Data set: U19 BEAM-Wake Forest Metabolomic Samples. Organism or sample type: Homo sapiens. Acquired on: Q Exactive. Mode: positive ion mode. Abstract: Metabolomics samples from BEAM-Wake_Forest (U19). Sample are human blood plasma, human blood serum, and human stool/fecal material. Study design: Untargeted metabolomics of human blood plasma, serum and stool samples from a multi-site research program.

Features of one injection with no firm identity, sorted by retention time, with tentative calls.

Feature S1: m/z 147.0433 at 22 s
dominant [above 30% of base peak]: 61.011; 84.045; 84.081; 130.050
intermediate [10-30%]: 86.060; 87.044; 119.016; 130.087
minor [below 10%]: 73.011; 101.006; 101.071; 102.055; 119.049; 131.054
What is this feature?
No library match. Formula: undetermined. Small ions: 86.060 C4H8NO+, 84.081 C5H10N+, 84.045 C4H6NO+. Often a marker: 84.081 (lysine or pipecolate immonium), 84.045 (glutamate or glutamine fragment); isomers are possible.

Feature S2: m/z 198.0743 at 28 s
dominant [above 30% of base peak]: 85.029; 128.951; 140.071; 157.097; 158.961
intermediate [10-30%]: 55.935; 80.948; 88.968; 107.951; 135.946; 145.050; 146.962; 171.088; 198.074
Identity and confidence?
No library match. Formula: undetermined. Small ions: 145.050 C6H9O4+, 85.029 C4H5O2+.

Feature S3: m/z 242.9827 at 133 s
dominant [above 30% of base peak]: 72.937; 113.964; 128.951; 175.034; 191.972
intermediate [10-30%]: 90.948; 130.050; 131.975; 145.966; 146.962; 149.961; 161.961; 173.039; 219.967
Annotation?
Reads as inorganic or metal-containing ion. Estimated probability 0.65.

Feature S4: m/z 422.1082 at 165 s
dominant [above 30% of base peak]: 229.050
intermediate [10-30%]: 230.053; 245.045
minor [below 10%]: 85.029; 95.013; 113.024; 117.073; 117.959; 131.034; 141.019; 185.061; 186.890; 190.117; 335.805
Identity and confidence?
[M+NH4]+ of C19H16O10; a weak lead is O=C(O)C1OC(Oc2ccc3c(c2)oc(=O)c2ccc(O)cc23)C(O)C(O)C1O or something close to it. Estimated probability 0.51.
Structure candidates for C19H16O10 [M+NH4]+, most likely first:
  urolithin A 8-O-glucuronide, O=C(O)C1OC(Oc2ccc3c(c2)c(=O)oc2cc(O)ccc23)C(O)C(O)C1O, p=0.10
  O=C(O)C1OC(Oc2ccc3c(c2)oc(=O)c2cc(O)ccc23)C(O)C(O)C1O, p=0.04
  O=C(O)C1OC(Oc2ccc3c(c2)oc(=O)c2ccc(O)cc23)C(O)C(O)C1O, p=0.04
  other, p=0.82
Peak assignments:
  85.029: C4H5O2+
  131.034: C5H7O4+
  141.019: C6H5O4+
  229.050: C13H9O4+ (C6H11NO6 lost)
  245.045: C13H9O5+ (C6H11NO5 lost)

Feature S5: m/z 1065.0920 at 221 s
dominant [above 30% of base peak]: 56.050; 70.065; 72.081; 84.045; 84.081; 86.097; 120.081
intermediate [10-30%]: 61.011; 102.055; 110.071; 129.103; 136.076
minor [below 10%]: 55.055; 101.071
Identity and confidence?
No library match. Formula: undetermined. Small ions: 136.076 C8H10NO+, 129.103 C6H13N2O+, 120.081 C8H10N+, 110.071 C5H8N3+, 102.055 C4H8NO2+, 101.071 C4H9N2O+, 86.097 C5H12N+, 84.081 C5H10N+, 84.045 C4H6NO+, 72.081 C4H10N+, 70.065 C4H8N+, 56.050 C3H6N+, 55.055 C4H7+. Often a marker: 136.076 (tyrosine immonium), 120.081 (phenylalanine immonium), 110.071 (histidine immonium); isomers are possible.

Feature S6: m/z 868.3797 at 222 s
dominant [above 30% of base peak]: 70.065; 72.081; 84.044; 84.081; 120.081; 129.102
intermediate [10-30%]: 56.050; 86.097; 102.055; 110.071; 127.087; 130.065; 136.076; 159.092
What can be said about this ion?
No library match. Formula: undetermined. Small ions: 159.092 C10H11N2+, 136.076 C8H10NO+, 130.065 C9H8N+, 129.102 C6H13N2O+, 127.087 C6H11N2O+, 120.081 C8H10N+, 110.071 C5H8N3+, 102.055 C4H8NO2+, 86.097 C5H12N+, 84.081 C5H10N+, 84.044 C4H6NO+, 72.081 C4H10N+, 70.065 C4H8N+, 56.050 C3H6N+. Often a marker: 159.092 (tryptophan immonium), 136.076 (tyrosine immonium), 130.065 (indole methylene); isomers are possible.

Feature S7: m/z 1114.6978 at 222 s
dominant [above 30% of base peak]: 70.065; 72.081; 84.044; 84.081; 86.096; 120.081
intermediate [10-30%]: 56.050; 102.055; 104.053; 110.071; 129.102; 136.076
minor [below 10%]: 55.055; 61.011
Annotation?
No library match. Formula: undetermined. Small ions: 136.076 C8H10NO+, 129.102 C6H13N2O+, 120.081 C8H10N+, 110.071 C5H8N3+, 102.055 C4H8NO2+, 86.096 C5H12N+, 84.081 C5H10N+, 84.044 C4H6NO+, 72.081 C4H10N+, 70.065 C4H8N+, 56.050 C3H6N+, 55.055 C4H7+. Often a marker: 136.076 (tyrosine immonium), 120.081 (phenylalanine immonium), 110.071 (histidine immonium); isomers are possible.

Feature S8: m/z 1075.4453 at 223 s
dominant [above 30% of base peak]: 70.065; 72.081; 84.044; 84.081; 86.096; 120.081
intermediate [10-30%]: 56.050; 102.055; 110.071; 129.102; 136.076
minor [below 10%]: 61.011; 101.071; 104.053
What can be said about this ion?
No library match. Formula: undetermined. Small ions: 136.076 C8H10NO+, 129.102 C6H13N2O+, 120.081 C8H10N+, 110.071 C5H8N3+, 102.055 C4H8NO2+, 101.071 C4H9N2O+, 86.096 C5H12N+, 84.081 C5H10N+, 84.044 C4H6NO+, 72.081 C4H10N+, 70.065 C4H8N+, 56.050 C3H6N+. Often a marker: 136.076 (tyrosine immonium), 120.081 (phenylalanine immonium), 110.071 (histidine immonium); isomers are possible.

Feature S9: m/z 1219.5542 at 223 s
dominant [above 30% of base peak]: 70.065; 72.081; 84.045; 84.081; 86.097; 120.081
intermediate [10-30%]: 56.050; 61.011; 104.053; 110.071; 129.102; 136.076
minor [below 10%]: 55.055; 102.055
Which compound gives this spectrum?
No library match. Formula: undetermined. Small ions: 136.076 C8H10NO+, 129.102 C6H13N2O+, 120.081 C8H10N+, 110.071 C5H8N3+, 102.055 C4H8NO2+, 86.097 C5H12N+, 84.081 C5H10N+, 84.045 C4H6NO+, 72.081 C4H10N+, 70.065 C4H8N+, 56.050 C3H6N+, 55.055 C4H7+. Often a marker: 136.076 (tyrosine immonium), 120.081 (phenylalanine immonium), 110.071 (histidine immonium); isomers are possible.

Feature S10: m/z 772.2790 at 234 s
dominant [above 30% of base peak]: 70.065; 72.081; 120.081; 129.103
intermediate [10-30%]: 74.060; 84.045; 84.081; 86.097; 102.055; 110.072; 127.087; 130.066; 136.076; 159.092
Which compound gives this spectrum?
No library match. Formula: undetermined. Small ions: 159.092 C10H11N2+, 136.076 C8H10NO+, 130.066 C9H8N+, 129.103 C6H13N2O+, 127.087 C6H11N2O+, 120.081 C8H10N+, 110.072 C5H8N3+, 102.055 C4H8NO2+, 86.097 C5H12N+, 84.081 C5H10N+, 84.045 C4H6NO+, 74.060 C3H8NO+, 72.081 C4H10N+, 70.065 C4H8N+. Often a marker: 159.092 (tryptophan immonium), 136.076 (tyrosine immonium), 130.066 (indole methylene); isomers are possible.

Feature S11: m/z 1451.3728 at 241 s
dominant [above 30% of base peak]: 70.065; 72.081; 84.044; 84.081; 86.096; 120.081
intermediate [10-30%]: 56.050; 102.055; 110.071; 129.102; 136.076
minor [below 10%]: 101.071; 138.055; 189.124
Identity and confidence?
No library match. Formula: undetermined. Small ions: 138.055 C7H8NO2+, 136.076 C8H10NO+, 129.102 C6H13N2O+, 120.081 C8H10N+, 110.071 C5H8N3+, 102.055 C4H8NO2+, 101.071 C4H9N2O+, 86.096 C5H12N+, 84.081 C5H10N+, 84.044 C4H6NO+, 72.081 C4H10N+, 70.065 C4H8N+, 56.050 C3H6N+. Often a marker: 136.076 (tyrosine immonium), 120.081 (phenylalanine immonium), 110.071 (histidine immonium); isomers are possible.

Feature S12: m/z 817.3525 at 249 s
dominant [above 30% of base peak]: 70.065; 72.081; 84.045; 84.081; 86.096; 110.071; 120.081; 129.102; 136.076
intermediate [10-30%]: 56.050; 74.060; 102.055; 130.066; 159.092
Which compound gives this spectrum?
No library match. Formula: undetermined. Small ions: 159.092 C10H11N2+, 136.076 C8H10NO+, 130.066 C9H8N+, 129.102 C6H13N2O+, 120.081 C8H10N+, 110.071 C5H8N3+, 102.055 C4H8NO2+, 86.096 C5H12N+, 84.081 C5H10N+, 84.045 C4H6NO+, 74.060 C3H8NO+, 72.081 C4H10N+, 70.065 C4H8N+, 56.050 C3H6N+. Often a marker: 159.092 (tryptophan immonium), 136.076 (tyrosine immonium), 130.066 (indole methylene); isomers are possible.

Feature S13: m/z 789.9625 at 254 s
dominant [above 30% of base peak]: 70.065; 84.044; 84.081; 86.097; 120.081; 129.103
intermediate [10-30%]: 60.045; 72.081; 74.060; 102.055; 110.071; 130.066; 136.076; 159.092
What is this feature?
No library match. Formula: undetermined. Small ions: 159.092 C10H11N2+, 136.076 C8H10NO+, 130.066 C9H8N+, 129.103 C6H13N2O+, 120.081 C8H10N+, 110.071 C5H8N3+, 102.055 C4H8NO2+, 86.097 C5H12N+, 84.081 C5H10N+, 84.044 C4H6NO+, 74.060 C3H8NO+, 72.081 C4H10N+, 70.065 C4H8N+, 60.045 C2H6NO+. Often a marker: 159.092 (tryptophan immonium), 120.081 (phenylalanine immonium), 110.071 (histidine immonium); isomers are possible.

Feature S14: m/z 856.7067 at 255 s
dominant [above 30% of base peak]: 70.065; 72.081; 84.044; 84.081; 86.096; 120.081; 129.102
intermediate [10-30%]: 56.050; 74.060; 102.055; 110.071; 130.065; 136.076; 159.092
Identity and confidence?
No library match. Formula: undetermined. Small ions: 159.092 C10H11N2+, 136.076 C8H10NO+, 130.065 C9H8N+, 129.102 C6H13N2O+, 120.081 C8H10N+, 110.071 C5H8N3+, 102.055 C4H8NO2+, 86.096 C5H12N+, 84.081 C5H10N+, 84.044 C4H6NO+, 74.060 C3H8NO+, 72.081 C4H10N+, 70.065 C4H8N+, 56.050 C3H6N+. Often a marker: 159.092 (tryptophan immonium), 136.076 (tyrosine immonium), 120.081 (phenylalanine immonium); isomers are possible.

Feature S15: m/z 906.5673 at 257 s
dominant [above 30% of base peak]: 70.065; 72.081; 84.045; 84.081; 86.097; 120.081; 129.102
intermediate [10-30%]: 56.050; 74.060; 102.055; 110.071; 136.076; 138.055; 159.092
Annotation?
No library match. Formula: undetermined. Small ions: 159.092 C10H11N2+, 138.055 C7H8NO2+, 136.076 C8H10NO+, 129.102 C6H13N2O+, 120.081 C8H10N+, 110.071 C5H8N3+, 102.055 C4H8NO2+, 86.097 C5H12N+, 84.081 C5H10N+, 84.045 C4H6NO+, 74.060 C3H8NO+, 72.081 C4H10N+, 70.065 C4H8N+, 56.050 C3H6N+. Often a marker: 159.092 (tryptophan immonium), 136.076 (tyrosine immonium), 120.081 (phenylalanine immonium); isomers are possible.
